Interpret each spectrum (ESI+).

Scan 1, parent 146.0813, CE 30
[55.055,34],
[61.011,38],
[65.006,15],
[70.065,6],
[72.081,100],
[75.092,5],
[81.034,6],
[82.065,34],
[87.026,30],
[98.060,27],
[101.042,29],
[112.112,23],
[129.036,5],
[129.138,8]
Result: Ion C6H12NO3+, likely [M+H]+ of C6H11NO3; structure open. A better scan would help confirm this. (p = 0.82) The spectrum may be mixed. Retention time: 587 s.
Annotated peaks: m/z 55.055 C4H7+ (loss of C2H5NO3) | m/z 70.065 C4H8N+ (loss of C2H4O3) | m/z 72.081 C4H10N+ (loss of C2H2O3) | m/z 81.034 C5H5O+ (loss of CH7NO2) | m/z 82.065 C5H8N+ (loss of CH2O2 + H2O) | m/z 98.060 C5H8NO+ (loss of CH4O2)
Chance of each structure for C6H11NO3 [M+H]+: 2-formamido-3-methylbutanoic acid, CC(C)C(NC=O)C(=O)O 6% | 3-amino-4-methyl-2-oxopentanoic acid, CC(C)C(N)C(=O)C(=O)O 4% | N-Isobutyrylglycine, CC(C)C(=O)NCC(=O)O 4% | something else 86%

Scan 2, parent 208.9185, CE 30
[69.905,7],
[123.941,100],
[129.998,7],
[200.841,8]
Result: Likely inorganic or metal-containing ion. (p = 0.65). Retention time: 813 s.

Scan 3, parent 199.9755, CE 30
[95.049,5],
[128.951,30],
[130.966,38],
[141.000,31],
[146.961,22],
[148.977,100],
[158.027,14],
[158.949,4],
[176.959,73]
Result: Likely inorganic or metal-containing ion. (p = 0.80). Retention time: 856 s.

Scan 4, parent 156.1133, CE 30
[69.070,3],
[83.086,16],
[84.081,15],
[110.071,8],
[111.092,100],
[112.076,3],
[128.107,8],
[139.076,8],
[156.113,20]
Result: Ion C7H14N3O+, likely [M+H]+ of C7H13N3O; structure open. Class: Carboxylic acids and derivatives. (p = 0.72). Retention time: 816 s.
Annotated peaks: m/z 83.086 C6H11+ (loss of CH3N3O) | m/z 84.081 C5H10N+ (loss of C2H4N2O) | m/z 110.071 C5H8N3+ (loss of C2H6O) | m/z 111.092 C6H11N2+ (loss of CH3NO) | m/z 156.113 C7H14N3O+ (precursor)

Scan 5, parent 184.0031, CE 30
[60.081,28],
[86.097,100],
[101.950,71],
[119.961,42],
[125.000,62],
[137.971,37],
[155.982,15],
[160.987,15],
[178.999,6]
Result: No formula scored well. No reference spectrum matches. The spectrum may be mixed. Retention time: 626 s.

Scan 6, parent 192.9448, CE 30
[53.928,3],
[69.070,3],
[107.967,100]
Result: Likely inorganic or metal-containing ion. (p = 0.65). Retention time: 758 s.

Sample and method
Species: Arabidopsis thaliana
Acquired on: Thermo Q Exactive HF hybrid Orbitrap
Method: HILIC amide, positive mode
Material: plant tissue
Dataset: Arabidopsis Nit1 knockout metabolomics
Accession: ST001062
